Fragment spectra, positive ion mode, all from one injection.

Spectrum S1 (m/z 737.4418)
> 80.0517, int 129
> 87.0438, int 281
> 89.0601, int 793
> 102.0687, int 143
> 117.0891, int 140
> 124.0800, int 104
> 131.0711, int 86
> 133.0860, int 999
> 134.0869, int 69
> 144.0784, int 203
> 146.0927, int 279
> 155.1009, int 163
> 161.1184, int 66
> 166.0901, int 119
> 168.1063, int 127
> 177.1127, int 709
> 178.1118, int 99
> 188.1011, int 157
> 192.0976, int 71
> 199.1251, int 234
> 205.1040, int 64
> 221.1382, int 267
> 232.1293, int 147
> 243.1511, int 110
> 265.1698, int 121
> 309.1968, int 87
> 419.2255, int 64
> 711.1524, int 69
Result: By mass alone: 89.0601 C4H9O2+, 87.0438 C4H7O2+. Possible markers: 89.0601 (polyethylene glycol unit). Retention 252 s.

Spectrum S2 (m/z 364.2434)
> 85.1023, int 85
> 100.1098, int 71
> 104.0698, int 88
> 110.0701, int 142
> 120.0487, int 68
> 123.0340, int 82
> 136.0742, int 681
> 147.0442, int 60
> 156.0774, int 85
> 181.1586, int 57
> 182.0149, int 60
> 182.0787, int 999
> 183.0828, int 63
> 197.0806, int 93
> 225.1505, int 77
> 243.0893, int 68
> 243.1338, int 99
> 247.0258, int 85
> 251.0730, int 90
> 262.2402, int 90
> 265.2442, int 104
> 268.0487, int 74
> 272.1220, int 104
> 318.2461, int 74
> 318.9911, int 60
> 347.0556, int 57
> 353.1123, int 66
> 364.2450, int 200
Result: By mass alone: 104.0698 C4H10NO2+, 85.1023 C6H13+. Formula candidates: C16H34N3O6+ (score 0.16, explains 47%). Retention 331 s.

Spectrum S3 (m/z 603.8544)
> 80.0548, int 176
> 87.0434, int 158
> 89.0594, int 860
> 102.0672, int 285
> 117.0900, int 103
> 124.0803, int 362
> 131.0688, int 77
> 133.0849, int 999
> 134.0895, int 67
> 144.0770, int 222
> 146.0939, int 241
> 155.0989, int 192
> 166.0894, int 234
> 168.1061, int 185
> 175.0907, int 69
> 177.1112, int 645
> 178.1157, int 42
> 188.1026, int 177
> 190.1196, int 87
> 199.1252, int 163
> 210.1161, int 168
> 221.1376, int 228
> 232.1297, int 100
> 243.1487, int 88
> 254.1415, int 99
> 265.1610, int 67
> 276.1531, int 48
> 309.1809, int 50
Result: By mass alone: 89.0594 C4H9O2+, 87.0434 C4H7O2+. Possible markers: 89.0594 (polyethylene glycol unit). Retention 259 s.

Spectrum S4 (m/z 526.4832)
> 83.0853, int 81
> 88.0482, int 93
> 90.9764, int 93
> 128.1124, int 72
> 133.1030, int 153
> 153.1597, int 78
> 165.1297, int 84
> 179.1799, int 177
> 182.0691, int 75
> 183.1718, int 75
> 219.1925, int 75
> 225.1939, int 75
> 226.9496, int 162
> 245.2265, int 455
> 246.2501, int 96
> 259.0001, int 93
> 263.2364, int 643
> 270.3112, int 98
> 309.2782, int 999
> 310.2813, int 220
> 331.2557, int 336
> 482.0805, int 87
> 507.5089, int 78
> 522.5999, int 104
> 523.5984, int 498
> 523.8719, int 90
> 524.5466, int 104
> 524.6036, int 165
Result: Best ion formula, uncertain: C32H64NO4+. Retention 607 s.
Peaks:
  83.0853 C6H11+
  179.1799 C13H23+
  245.2265 C18H29+
  263.2364 C18H31O+
  309.2782 C20H37O2+

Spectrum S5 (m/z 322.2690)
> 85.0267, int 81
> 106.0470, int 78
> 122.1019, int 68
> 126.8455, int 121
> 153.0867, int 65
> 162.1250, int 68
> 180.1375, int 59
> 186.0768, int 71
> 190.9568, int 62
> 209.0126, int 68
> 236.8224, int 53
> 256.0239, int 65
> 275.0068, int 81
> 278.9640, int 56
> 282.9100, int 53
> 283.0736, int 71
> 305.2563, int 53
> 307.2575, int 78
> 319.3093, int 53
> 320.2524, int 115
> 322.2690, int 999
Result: Best ion formula, uncertain: C18H37NNaO2+. This ion alone may not settle the call. Retention 351 s.

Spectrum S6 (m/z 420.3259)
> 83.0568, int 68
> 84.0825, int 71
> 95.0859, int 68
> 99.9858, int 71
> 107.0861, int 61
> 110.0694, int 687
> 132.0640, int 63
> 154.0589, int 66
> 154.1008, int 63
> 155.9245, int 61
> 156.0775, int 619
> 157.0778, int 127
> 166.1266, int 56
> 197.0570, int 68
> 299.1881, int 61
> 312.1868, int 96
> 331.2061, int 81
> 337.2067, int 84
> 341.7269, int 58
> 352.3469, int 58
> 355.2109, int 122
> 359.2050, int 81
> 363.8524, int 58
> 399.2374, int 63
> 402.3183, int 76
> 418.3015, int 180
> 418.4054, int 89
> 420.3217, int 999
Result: By mass alone: 132.0640 C5H10NO3+, 107.0861 C8H11+, 95.0859 C7H11+. Retention 363 s.

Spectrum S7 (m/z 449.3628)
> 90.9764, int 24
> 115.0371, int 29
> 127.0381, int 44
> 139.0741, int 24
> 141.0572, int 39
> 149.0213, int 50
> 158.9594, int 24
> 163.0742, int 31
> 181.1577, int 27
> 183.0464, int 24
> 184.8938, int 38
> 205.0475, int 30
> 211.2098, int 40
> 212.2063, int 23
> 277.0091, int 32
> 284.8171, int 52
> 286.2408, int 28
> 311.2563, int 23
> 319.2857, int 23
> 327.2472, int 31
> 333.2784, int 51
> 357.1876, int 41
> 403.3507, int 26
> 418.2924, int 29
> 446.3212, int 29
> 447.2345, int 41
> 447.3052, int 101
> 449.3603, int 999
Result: Best ion formula, uncertain: C26H50NaO4+. This ion alone may not settle the call. Retention 544 s.

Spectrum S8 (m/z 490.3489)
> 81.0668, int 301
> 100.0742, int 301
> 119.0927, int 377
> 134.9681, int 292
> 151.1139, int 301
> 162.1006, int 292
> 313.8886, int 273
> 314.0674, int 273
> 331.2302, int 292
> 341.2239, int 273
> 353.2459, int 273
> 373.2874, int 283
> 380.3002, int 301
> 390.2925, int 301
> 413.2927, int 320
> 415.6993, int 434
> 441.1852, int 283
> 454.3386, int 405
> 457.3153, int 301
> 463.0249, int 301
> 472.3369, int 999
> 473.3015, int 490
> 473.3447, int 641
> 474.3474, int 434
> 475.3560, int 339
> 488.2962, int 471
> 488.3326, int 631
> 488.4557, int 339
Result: Losses from the precursor: H2O to 472.3369. Retention 294 s.

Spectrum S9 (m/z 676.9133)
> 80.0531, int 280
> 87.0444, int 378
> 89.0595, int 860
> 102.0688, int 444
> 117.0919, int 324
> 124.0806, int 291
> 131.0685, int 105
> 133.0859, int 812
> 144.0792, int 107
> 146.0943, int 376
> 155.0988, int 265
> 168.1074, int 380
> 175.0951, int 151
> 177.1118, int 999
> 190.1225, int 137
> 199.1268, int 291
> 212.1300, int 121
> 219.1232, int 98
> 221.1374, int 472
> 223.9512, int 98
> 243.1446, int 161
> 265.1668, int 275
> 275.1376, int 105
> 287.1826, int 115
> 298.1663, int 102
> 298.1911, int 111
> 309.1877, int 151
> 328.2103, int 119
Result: By mass alone: 117.0919 C6H13O2+, 89.0595 C4H9O2+, 87.0444 C4H7O2+. Possible markers: 89.0595 (polyethylene glycol unit). Retention 249 s.

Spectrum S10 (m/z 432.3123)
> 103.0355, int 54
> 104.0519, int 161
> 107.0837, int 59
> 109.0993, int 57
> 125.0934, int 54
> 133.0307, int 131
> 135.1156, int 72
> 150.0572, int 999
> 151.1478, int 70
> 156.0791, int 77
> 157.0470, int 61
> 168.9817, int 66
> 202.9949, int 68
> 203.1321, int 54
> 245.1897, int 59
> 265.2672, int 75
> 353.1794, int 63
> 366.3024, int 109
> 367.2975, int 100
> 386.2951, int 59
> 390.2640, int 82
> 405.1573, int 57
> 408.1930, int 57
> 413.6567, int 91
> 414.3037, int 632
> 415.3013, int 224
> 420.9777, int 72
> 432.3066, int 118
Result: By mass alone: 151.1478 C11H19+. Formula candidates: C23H46NO4S+ (score 0.47, explains 59%). Retention 372 s.

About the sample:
Source: Homo sapiens
MS platform: impact
Study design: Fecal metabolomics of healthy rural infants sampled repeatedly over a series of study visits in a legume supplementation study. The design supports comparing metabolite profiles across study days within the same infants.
Clinical group: healthy
Extract: ethanol-water (9:1)
Method: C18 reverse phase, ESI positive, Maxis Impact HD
Time: day 2
Material: feces
Data set: Malawi Legume Study
Keywords: Stool, metabolomics
